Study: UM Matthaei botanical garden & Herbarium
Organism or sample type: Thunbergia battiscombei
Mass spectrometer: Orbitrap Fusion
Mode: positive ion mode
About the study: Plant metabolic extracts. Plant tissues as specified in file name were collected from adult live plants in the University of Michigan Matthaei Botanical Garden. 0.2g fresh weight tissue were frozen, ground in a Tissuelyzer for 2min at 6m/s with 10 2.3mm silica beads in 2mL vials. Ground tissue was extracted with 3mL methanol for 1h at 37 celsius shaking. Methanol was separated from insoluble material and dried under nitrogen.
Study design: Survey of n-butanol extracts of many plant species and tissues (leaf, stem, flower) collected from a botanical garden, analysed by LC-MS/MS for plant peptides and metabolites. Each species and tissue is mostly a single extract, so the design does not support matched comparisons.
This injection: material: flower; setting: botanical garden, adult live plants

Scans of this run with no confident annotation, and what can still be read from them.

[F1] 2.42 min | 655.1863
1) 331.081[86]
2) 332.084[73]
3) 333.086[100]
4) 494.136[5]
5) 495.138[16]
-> Composition C29H35O17+; not identified further. A better scan would help confirm this.

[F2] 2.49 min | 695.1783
1) 203.187[6]
2) 222.129[6]
3) 274.890[6]
4) 337.129[12]
5) 337.167[12]
6) 353.063[67] <C17H14NaO7+>
7) 366.665[7]
8) 371.072[17]
9) 376.953[7]
10) 455.216[7]
11) 515.116[100] <C23H24NaO12+>
12) 533.126[68] <C23H26NaO13+>
13) 677.167[47] <C29H34NaO17+ loss of H2O>
14) 695.177[69] <C29H36NaO18+ (precursor)>
-> Ion formula probably C29H36NaO18+. Confidence 0.60.

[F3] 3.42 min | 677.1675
1) 337.196[4]
2) 353.062[59] <C17H14NaO7+>
3) 473.100[5]
4) 515.116[100] <C23H24NaO12+>
5) 677.167[51] <C29H34NaO17+ (precursor)>
-> Ion formula probably C29H34NaO17+. Confidence 0.84.

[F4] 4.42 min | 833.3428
1) 179.106[8] <C11H15O2+>
2) 209.096[4] <C15H13O+>
3) 231.137[5] <C15H19O2+>
4) 241.122[21] <C16H17O2+>
5) 251.143[5] <C18H19O+>
6) 259.132[6] <C16H19O3+>
7) 273.185[7] <C18H25O2+>
8) 283.169[17] <C19H23O2+>
9) 301.179[16] <C19H25O3+>
10) 329.174[39] <C20H25O4+>
11) 347.185[100] <C20H27O5+>
12) 509.236[4]
-> Ion formula probably C38H57O20+. Confidence 0.82.

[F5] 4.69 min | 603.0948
1) 85.096[4]
2) 94.036[5]
3) 156.164[4]
4) 227.052[8] <C8H12NaO6+>
5) 236.240[5]
6) 271.042[17] <C9H12NaO8+>
7) 326.835[5]
8) 354.034[12] <C16H11NaO8+•>
9) 355.043[44] <C16H12NaO8+>
10) 374.288[4]
11) 462.129[5]
12) 517.096[11] <C22H22NaO13+ loss of C3H2O3>
13) 559.102[34]
14) 603.094[100] <C25H24NaO16+ (precursor)>
-> Likely formula C25H24O16 ([M+Na]+, ion C25H24NaO16+). Confidence 0.87.

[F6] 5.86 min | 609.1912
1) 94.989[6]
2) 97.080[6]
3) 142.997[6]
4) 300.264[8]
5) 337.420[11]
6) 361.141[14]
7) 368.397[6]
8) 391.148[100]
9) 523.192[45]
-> Losses from the precursor: C3H2O3 to 523.192. Low-mass fragments fit 142.997 C5H3O5+.

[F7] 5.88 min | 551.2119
1) 97.029[30] <C5H5O2+>
2) 105.070[17] <C8H9+>
3) 107.086[11] <C8H11+>
4) 165.091[32] <C10H13O2+>
5) 201.039[16] <C8H9O6+>
6) 209.096[14] <C15H13O+>
7) 227.106[100] <C15H15O2+>
8) 245.118[11] <C15H17O3+>
9) 251.142[20]
10) 259.169[17] <C17H23O2+>
11) 269.153[88] <C18H21O2+>
12) 287.162[22]
13) 315.160[73] <C19H23O4+>
14) 333.169[78] <C19H25O5+>
-> Likely formula C27H34O12 ([M+H]+, ion C27H35O12+). Confidence 0.82.

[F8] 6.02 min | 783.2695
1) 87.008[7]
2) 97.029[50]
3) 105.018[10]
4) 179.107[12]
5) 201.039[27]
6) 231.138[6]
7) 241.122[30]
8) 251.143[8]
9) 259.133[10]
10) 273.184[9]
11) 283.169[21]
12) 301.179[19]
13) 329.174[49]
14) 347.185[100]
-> Low-mass fragments fit 105.018 C3H5O4+, 97.029 C5H5O2+.

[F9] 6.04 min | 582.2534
1) 97.029[14] <C5H5O2+>
2) 107.086[6] <C8H11+>
3) 179.106[13] <C11H15O2+>
4) 201.039[10] <C8H9O6+>
5) 209.096[8] <C15H13O+>
6) 231.138[8] <C15H19O2+>
7) 241.122[44] <C16H17O2+>
8) 251.143[14] <C18H19O+>
9) 259.132[10] <C16H19O3+>
10) 273.185[18] <C18H25O2+>
11) 283.169[29] <C19H23O2+>
12) 301.179[25] <C19H25O3+>
13) 329.174[69] <C20H25O4+>
14) 347.185[100] <C20H27O5+>
-> Ion formula probably C28H40NO12+. Confidence 0.56.

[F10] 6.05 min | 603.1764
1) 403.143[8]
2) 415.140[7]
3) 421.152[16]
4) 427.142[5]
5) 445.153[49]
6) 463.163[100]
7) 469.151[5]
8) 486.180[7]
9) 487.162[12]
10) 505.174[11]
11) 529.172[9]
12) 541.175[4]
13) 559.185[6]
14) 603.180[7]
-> Candidate ion formulas, none certain: C30H32N2NaO8S+, score 0.10.
